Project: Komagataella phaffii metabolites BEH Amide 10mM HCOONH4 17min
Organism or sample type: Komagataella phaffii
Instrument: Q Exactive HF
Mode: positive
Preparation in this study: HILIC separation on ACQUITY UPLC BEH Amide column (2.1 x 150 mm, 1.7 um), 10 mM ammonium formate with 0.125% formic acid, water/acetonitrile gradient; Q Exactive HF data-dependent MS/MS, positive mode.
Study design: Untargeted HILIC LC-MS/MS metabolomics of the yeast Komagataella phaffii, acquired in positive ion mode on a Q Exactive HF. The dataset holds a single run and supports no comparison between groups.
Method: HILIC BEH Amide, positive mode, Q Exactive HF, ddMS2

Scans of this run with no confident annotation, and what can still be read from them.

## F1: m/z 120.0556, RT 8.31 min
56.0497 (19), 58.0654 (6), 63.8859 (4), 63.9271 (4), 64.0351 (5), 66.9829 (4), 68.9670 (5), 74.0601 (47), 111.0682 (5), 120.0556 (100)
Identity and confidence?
Composition C6H6N3+; not identified further.

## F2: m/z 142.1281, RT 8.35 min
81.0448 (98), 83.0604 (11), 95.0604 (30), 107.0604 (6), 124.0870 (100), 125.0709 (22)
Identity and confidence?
No confident match or formula.

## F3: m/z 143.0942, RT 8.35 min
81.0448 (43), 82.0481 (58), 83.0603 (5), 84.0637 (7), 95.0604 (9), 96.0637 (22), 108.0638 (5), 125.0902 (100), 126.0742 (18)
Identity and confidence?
Small ions: 95.0604 C5H7N2+, 81.0448 C4H5N2+.

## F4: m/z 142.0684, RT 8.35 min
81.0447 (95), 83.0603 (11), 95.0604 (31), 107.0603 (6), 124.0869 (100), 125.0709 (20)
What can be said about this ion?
Tentative composition C7H12NS+. Some main peaks are unassigned, so the spectrum may be mixed.

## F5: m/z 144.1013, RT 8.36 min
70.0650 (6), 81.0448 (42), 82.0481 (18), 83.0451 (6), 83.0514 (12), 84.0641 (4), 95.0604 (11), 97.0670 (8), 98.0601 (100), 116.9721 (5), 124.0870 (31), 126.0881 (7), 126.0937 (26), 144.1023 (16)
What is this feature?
Precursor loses C2H6O to 98.0601. Small ions: 98.0601 C5H8NO+, 70.0650 C4H8N+.

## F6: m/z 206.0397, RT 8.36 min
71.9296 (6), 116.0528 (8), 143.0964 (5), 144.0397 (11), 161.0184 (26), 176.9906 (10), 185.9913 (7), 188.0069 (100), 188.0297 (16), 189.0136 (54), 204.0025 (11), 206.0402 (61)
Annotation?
Precursor loses NH3 to 189.0136, H2O to 188.0297, CH3NO to 161.0184.

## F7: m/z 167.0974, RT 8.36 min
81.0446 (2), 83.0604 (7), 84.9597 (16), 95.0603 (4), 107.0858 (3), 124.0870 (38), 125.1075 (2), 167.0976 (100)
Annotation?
No confident match or formula.

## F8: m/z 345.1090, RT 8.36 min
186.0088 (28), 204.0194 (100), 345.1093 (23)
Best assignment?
Tentative formulas, best first: C12H22N2NaO6S+ (score 0.11, explains 92%).

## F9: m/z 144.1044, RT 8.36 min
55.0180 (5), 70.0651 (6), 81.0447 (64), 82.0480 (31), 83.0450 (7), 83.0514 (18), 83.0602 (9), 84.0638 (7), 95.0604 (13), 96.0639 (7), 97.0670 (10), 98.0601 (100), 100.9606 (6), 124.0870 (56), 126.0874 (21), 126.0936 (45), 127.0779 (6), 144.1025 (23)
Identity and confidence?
Precursor loses H2O to 126.0936.

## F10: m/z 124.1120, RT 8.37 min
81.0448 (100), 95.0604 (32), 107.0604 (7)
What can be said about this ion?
Tentative composition C8H14N+. Some main peaks are unassigned, so the spectrum may be mixed.

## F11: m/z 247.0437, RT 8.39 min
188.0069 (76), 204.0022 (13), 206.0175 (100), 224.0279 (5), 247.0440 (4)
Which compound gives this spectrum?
Tentative formulas, best first: C8H8N4NaO4+ (score 0.09, explains 76%).

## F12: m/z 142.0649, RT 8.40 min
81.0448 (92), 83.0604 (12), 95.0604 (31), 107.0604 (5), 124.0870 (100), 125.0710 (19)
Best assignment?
Not annotated.

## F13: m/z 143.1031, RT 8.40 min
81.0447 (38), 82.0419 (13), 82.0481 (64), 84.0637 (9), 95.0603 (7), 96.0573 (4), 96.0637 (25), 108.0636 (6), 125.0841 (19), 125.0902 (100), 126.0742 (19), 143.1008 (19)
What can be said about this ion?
No annotation.

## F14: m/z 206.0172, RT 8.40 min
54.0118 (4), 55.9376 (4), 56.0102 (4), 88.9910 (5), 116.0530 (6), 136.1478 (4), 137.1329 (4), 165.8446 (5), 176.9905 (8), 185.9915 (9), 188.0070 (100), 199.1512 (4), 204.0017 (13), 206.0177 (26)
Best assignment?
Precursor loses H2O to 188.0070. Tentative formulas, best first: C6H5N3NaO4+ (score 0.41, explains 53%).

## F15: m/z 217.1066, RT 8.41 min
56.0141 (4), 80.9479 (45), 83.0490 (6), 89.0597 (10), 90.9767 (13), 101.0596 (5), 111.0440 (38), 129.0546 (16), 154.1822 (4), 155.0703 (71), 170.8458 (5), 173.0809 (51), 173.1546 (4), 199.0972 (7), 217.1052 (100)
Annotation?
Precursor loses H2O to 199.0972. Small ions: 173.0809 C8H13O4+, 155.0703 C8H11O3+, 129.0546 C6H9O3+, 111.0440 C6H7O2+, 101.0596 C5H9O2+, 89.0597 C4H9O2+, 83.0490 C5H7O+.

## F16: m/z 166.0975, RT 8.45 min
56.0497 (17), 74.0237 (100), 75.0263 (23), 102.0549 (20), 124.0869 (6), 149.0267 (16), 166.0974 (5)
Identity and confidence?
Composition C8H12N3O+; not identified further. This scan alone may not settle the call. Some main peaks are unassigned, so the spectrum may be mixed.

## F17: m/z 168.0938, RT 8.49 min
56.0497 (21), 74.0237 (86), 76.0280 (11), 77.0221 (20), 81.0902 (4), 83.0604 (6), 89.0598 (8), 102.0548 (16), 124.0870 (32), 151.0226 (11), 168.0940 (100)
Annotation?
Unknown.

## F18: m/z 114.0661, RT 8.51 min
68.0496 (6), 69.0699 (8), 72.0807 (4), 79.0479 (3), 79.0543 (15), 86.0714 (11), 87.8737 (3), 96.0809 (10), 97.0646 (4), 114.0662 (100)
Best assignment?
Tentative composition C4H8N3O+. This spectrum alone may not be enough to confirm it.

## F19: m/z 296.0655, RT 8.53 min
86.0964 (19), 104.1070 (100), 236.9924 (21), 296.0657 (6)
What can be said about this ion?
Likely Glycero-3-phosphocholine, C[N+](C)(C)CCOP(=O)([O-])OCC(O)CO (C8H20NO6P, [M+K]+). Class: Glycerophospholipids. Estimated probability 0.87.
Annotated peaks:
  86.0964 = C5H12N+
  104.1070 = C5H14NO+ choline
  236.9924 = C5H11KO6P+ (piece *CCOP(=O)([O-])OCC(O)CO)
  296.0657 = precursor
Possible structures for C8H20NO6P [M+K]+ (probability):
  Glycero-3-phosphocholine, C[N+](C)(C)CCOP(=O)([O-])OCC(O)CO (0.87)
  something else (0.13)

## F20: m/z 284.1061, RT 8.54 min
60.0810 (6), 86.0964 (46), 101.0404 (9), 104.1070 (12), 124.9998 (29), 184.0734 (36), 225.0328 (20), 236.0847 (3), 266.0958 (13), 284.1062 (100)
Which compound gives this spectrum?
Precursor loses H2O to 266.0958, C3H9N to 225.0328. Small ions: 104.1070 C5H14NO+, 86.0964 C5H12N+, 60.0810 C3H10N+. Possible markers: 104.1070 (choline).

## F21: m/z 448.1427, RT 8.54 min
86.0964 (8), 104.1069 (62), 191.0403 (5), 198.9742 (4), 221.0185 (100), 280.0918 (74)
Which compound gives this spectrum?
Small ions: 104.1069 C5H14NO+, 86.0964 C5H12N+. Possible markers: 104.1069 (choline).

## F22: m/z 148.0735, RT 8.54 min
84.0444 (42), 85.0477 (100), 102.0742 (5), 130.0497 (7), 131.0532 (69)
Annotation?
Small ions: 84.0444 C4H6NO+. Possible markers: 84.0444 (glutamate or glutamine fragment).

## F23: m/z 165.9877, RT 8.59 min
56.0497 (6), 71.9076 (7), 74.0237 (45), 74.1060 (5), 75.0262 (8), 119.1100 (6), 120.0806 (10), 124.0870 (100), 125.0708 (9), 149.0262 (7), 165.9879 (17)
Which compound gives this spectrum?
Unassigned.

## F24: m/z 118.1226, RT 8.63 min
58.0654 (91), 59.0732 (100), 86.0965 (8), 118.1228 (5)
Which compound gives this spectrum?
Ion C6H16NO+, likely [M+H]+ of C6H15NO; structure open. Estimated probability 0.79.
Annotated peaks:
  58.0654 = C3H8N+ (loss of C3H8O)
  86.0965 = C5H12N+ (loss of CH4O)
  118.1228 = precursor
Possible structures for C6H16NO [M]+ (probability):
  2-methylcholine, CC(O)C[N+](C)(C)C (0.12)
  3-hydroxypropyl(trimethyl)azanium, C[N+](C)(C)CCCO (0.04)
  something else (0.84)

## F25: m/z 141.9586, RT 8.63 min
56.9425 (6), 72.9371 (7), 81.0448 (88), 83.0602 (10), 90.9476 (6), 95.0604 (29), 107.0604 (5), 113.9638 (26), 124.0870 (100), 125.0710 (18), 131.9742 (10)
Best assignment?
Reads as inorganic or metal-containing ion. Estimated probability 0.80.
